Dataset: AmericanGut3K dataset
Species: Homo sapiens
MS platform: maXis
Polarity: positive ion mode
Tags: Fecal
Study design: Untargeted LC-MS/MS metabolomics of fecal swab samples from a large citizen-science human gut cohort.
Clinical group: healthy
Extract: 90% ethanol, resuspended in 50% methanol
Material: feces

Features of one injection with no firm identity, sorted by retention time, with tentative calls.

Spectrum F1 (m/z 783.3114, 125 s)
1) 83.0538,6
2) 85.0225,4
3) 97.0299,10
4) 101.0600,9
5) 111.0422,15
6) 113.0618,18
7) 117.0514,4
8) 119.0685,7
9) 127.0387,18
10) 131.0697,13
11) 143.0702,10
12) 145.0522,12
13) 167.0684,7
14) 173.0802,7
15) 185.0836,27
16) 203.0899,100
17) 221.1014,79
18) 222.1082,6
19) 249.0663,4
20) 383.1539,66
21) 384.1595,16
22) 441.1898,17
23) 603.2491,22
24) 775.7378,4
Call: Neutral losses: C6H12O6 to 603.2491. By mass alone: 143.0702 C7H11O3+, 101.0600 C5H9O2+.

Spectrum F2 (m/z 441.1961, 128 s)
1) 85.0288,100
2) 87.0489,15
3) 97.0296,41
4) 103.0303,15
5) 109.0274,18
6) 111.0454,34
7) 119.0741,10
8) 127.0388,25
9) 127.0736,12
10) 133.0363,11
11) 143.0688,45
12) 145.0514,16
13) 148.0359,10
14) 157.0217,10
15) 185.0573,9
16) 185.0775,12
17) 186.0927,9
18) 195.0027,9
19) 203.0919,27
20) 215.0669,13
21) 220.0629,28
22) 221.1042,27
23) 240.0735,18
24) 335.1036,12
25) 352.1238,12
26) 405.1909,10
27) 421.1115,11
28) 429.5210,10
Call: Tentative composition C18H33O12+. This scan alone may not settle the call.

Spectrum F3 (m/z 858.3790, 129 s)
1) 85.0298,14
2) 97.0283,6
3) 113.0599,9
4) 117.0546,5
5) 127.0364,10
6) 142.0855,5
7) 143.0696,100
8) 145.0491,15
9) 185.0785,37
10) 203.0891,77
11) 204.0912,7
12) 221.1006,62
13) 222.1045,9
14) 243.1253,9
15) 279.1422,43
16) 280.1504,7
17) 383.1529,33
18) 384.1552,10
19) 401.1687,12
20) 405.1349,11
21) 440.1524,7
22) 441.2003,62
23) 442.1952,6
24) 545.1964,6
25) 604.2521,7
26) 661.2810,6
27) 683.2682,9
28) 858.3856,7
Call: Tentative composition C33H64NO24+. This ion alone may not settle the call.

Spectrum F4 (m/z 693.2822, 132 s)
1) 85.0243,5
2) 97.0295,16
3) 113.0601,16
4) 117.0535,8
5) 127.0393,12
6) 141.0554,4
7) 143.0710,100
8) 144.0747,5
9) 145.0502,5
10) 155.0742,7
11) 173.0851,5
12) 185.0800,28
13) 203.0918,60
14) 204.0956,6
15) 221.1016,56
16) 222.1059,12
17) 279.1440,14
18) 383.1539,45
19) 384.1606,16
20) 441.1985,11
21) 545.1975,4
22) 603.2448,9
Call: By mass alone: 127.0393 C6H7O3+, 117.0535 C5H9O3+, 113.0601 C6H9O2+.

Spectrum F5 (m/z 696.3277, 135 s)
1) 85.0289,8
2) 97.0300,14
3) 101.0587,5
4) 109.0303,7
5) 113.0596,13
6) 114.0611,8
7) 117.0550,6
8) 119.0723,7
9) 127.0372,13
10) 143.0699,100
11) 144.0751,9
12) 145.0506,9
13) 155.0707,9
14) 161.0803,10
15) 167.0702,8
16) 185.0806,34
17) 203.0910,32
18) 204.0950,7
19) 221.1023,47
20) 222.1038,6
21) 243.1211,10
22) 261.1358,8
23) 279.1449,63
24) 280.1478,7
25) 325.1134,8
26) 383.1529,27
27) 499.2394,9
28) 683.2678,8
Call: Tentative composition C27H54NO19+. This ion alone may not settle the call.

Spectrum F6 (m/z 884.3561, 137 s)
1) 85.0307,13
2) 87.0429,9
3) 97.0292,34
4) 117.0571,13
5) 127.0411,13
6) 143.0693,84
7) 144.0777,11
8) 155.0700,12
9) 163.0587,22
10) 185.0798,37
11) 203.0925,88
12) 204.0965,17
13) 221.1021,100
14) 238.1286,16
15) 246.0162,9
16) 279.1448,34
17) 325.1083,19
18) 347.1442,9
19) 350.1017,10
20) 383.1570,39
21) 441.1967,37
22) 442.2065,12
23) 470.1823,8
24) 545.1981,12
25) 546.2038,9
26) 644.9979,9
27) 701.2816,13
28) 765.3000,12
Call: By mass alone: 97.0292 C5H5O2+, 87.0429 C4H7O2+.

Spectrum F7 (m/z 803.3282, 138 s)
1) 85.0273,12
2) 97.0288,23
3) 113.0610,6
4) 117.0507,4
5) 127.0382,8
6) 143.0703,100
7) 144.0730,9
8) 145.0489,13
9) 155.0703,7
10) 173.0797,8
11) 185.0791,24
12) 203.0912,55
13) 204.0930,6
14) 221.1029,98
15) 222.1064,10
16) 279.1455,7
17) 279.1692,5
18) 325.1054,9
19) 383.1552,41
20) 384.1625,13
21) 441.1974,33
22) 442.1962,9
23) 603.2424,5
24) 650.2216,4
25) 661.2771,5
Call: By mass alone: 155.0703 C8H11O3+, 143.0703 C7H11O3+, 97.0288 C5H5O2+.

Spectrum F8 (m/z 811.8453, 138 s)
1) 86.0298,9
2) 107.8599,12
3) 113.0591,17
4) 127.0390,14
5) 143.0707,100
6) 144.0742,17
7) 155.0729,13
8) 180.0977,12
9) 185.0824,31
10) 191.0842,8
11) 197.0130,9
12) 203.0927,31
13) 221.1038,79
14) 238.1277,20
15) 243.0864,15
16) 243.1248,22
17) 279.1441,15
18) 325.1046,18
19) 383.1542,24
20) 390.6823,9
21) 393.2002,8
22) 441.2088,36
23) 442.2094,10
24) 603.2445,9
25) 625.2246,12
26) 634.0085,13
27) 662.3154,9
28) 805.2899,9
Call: By mass alone: 143.0707 C7H11O3+, 127.0390 C6H7O3+.

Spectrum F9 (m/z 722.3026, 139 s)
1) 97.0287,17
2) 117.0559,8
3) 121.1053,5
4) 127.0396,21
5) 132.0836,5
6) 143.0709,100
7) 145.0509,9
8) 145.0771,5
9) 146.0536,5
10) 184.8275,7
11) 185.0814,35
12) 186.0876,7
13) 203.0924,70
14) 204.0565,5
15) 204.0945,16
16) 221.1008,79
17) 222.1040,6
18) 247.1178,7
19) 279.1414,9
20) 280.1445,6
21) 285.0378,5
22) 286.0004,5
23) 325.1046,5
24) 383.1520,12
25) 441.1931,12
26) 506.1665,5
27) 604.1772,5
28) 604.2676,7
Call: By mass alone: 143.0709 C7H11O3+, 127.0396 C6H7O3+, 97.0287 C5H5O2+. Ranked ion formulas (unconfirmed): C35H48NO15+ (score 0.28, explains 88%).

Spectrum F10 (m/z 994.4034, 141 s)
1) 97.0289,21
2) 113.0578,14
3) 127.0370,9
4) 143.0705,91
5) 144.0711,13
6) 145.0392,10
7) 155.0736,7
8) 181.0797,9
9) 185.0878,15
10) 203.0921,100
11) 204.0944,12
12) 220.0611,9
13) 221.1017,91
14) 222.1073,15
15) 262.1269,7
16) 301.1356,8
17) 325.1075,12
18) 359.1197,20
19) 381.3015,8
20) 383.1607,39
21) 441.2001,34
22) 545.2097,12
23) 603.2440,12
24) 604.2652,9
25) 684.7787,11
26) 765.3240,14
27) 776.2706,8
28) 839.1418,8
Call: By mass alone: 143.0705 C7H11O3+, 97.0289 C5H5O2+.

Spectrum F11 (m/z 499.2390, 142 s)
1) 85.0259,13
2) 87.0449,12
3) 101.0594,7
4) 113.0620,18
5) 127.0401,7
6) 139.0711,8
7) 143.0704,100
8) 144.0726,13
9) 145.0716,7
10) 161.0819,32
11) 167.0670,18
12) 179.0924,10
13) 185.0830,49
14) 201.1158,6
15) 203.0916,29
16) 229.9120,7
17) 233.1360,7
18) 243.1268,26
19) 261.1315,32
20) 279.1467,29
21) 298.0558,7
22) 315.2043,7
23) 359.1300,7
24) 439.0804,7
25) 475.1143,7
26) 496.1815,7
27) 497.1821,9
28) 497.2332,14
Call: By mass alone: 143.0704 C7H11O3+, 87.0449 C4H7O2+.

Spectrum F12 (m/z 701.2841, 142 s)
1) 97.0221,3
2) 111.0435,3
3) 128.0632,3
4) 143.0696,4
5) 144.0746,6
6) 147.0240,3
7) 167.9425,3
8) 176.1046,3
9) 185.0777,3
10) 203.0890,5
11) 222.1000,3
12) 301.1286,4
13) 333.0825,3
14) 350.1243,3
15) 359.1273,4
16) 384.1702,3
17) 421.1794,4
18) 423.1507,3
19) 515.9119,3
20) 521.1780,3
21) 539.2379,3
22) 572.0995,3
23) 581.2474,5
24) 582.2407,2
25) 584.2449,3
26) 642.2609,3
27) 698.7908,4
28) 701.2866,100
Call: Tentative composition C27H50NaO19+. This ion alone may not settle the call.

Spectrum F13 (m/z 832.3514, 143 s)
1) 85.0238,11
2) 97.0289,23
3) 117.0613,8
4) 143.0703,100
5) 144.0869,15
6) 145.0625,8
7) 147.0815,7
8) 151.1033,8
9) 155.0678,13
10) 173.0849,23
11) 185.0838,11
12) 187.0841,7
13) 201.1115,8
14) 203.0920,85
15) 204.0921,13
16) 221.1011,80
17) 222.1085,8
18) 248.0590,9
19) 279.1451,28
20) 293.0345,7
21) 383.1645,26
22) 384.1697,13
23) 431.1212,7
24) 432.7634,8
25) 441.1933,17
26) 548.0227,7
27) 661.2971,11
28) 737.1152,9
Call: By mass alone: 143.0703 C7H11O3+, 97.0289 C5H5O2+.

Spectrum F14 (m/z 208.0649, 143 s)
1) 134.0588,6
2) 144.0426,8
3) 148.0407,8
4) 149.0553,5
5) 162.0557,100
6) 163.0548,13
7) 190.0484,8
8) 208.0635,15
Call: Tentative composition C7H14NO4S+. This spectrum alone may not be enough to confirm it.

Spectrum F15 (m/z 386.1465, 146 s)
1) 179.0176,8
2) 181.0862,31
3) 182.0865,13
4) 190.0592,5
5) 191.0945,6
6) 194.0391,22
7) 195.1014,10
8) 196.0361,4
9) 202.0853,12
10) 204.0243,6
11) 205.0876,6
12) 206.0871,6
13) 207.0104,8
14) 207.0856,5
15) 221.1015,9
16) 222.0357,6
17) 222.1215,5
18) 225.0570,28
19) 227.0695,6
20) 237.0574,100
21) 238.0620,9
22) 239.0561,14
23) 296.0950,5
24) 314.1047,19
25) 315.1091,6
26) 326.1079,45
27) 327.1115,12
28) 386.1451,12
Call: Tentative composition C21H21N3NaO3+. This ion alone may not settle the call.

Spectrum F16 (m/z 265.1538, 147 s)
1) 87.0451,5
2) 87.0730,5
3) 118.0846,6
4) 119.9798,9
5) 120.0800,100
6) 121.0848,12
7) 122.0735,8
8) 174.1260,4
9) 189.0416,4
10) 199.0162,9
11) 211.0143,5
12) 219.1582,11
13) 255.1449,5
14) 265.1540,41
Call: Likely formula C14H20N2O3 ([M+H]+, ion C14H21N2O3+). This scan alone may not settle the call.
Structure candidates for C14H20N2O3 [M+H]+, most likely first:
  Phenylalanylvaline, CC(C)C(NC(=O)C(N)Cc1ccccc1)C(=O)O 0.17
  not listed 0.83

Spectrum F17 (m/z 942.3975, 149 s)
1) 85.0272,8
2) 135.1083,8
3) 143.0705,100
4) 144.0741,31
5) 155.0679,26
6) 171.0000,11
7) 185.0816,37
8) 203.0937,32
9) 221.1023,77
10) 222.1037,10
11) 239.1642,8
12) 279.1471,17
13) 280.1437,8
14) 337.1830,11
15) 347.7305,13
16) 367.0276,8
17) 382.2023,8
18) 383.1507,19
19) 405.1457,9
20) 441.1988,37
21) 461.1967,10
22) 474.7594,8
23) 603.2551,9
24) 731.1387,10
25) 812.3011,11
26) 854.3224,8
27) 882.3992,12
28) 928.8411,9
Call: By mass alone: 143.0705 C7H11O3+.

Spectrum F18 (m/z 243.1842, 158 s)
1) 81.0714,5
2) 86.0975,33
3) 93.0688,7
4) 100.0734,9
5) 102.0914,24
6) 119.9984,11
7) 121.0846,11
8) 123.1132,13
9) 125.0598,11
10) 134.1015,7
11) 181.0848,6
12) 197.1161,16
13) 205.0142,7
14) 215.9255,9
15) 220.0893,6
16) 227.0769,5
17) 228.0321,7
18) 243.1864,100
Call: No annotation.

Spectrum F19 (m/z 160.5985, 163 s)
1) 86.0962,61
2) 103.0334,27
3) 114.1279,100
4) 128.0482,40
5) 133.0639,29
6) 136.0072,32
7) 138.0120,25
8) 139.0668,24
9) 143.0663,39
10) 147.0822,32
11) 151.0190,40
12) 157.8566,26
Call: No annotation.
